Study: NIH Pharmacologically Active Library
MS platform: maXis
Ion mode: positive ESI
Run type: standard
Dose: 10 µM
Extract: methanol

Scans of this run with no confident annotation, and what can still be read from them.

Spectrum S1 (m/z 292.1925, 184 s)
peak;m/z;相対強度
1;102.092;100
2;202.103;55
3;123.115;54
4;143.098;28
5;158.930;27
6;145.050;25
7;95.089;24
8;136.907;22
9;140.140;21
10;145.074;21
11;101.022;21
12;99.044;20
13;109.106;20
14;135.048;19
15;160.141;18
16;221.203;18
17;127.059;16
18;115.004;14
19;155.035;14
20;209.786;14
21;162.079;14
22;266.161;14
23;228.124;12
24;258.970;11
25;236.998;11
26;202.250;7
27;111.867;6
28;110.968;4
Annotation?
Ion formula probably C17H26NO3+. A better scan would help confirm this. Some main peaks are unassigned, so the spectrum may be mixed.

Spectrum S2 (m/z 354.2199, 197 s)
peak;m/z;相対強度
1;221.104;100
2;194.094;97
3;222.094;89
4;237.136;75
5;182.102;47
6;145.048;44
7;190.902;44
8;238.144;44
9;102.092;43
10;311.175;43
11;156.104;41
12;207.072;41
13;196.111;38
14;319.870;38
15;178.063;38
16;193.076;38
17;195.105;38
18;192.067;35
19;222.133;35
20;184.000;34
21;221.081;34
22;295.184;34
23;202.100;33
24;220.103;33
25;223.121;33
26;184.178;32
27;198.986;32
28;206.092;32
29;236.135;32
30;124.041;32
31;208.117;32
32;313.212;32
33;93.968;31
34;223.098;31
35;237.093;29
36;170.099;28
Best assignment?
Assigned ions: 221.104 C15H13N2+, 194.094 C14H12N+. Tentatively methysergide, CCC(CO)NC(=O)C1C=C2c3cccc4c3c(cn4C)CC2N(C)C1 (C21H27N3O2, [M+H]+). Class: Ergoline and derivatives.
Structure candidates for C21H27N3O2 [M+H]+, most likely first: methysergide, CCC(CO)NC(=O)C1C=C2c3cccc4c3c(cn4C)CC2N(C)C1 0.58; CN1CC(C(=O)NCCCCO)C=C2c3cccc4c3c(cn4C)CC21 0.12; CCC(CO)NC(=O)C1C=C2c3cccc4[nH]c(C)c(c34)CC2N(C)C1 0.06; CCC(CO)C(=O)NC1C=C2c3cccc4c3c(cn4C)CC2N(C)C1 0.04; something else 0.20

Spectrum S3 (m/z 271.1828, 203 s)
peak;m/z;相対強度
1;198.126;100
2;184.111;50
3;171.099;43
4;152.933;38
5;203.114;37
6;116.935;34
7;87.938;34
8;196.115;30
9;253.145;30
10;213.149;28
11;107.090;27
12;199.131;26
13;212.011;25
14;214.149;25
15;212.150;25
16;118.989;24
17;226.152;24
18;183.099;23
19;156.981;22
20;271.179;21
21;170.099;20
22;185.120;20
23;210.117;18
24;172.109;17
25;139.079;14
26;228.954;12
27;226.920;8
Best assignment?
Ion formula probably C17H23N2O+. A better scan would help confirm this. Some main peaks are unassigned, so the spectrum may be mixed.

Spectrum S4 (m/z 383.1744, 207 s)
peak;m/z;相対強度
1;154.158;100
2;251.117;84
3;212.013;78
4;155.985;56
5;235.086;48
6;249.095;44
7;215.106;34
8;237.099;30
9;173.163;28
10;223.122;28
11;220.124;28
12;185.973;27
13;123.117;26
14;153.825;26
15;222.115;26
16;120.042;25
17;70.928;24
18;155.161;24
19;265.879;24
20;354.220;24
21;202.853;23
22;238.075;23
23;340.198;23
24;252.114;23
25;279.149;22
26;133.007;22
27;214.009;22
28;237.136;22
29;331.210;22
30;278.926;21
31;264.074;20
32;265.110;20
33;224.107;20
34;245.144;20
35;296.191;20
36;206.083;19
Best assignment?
Main product ions: 215.106 C14H15O2+, 155.985 C6H3ClNO2+, 154.158 C10H20N+. Likely CCCCN1CCC(COC(=O)c2cc(Cl)c(N)c3c2OCCO3)CC1 (C19H27ClN2O4, [M+H]+).
Structure candidates for C19H27ClN2O4 [M+H]+, most likely first: CCCCN1CCC(COC(=O)c2cc(Cl)c(N)c3c2OCCO3)CC1 0.83; something else 0.17

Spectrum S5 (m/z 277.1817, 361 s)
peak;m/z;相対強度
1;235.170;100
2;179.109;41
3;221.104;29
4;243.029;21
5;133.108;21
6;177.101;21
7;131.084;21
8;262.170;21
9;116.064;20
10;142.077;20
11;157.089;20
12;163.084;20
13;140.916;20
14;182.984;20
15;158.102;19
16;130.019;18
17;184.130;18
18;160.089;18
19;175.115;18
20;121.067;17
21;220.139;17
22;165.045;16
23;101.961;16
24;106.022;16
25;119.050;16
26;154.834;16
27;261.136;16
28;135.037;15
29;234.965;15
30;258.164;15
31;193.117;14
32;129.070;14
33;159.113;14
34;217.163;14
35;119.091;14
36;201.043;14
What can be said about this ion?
Ion formula probably C17H25O3+. A better scan would help confirm this. Some main peaks are unassigned, so the spectrum may be mixed.

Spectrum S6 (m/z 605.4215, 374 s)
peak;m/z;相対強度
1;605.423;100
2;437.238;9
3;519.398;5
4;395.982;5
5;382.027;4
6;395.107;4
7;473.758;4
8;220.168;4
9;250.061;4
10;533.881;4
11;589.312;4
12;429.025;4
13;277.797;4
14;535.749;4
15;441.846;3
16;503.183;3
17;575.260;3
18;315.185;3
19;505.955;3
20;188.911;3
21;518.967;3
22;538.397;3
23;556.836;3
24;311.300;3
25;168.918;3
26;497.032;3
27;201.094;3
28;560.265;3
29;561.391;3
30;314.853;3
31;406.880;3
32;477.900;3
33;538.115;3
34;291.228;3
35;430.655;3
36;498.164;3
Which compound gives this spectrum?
Fragments: 561.391 C28H58NaO9+, 437.238 C18H38NaO10+. Tentatively Polidocanol, CCCCCCCCCCCCOCCOCCOCCOCCOCCOCCOCCOCCOCCO or a related isomer (C30H62O10, [M+Na]+).

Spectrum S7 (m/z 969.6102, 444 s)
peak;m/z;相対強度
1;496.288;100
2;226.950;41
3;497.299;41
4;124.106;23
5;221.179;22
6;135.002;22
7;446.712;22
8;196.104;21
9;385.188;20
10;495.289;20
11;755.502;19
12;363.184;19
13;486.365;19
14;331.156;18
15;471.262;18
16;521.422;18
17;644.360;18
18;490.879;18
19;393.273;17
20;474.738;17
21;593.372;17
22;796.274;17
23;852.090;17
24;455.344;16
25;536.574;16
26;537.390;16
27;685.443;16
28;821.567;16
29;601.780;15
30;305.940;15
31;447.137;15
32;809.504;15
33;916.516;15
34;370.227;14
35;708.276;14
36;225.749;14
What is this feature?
Ion formula probably C56H88N2NaO6P2+. This ion alone may not settle the call.

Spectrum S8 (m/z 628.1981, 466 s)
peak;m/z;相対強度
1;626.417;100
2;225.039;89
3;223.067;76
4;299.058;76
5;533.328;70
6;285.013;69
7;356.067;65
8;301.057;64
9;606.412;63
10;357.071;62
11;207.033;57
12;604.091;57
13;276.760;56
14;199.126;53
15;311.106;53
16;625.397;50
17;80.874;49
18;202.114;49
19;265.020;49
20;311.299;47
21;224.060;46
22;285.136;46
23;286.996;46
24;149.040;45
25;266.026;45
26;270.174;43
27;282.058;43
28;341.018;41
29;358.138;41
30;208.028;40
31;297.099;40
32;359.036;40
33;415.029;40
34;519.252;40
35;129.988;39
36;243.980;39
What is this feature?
Likely siloxane background ion. A better scan would help confirm this.
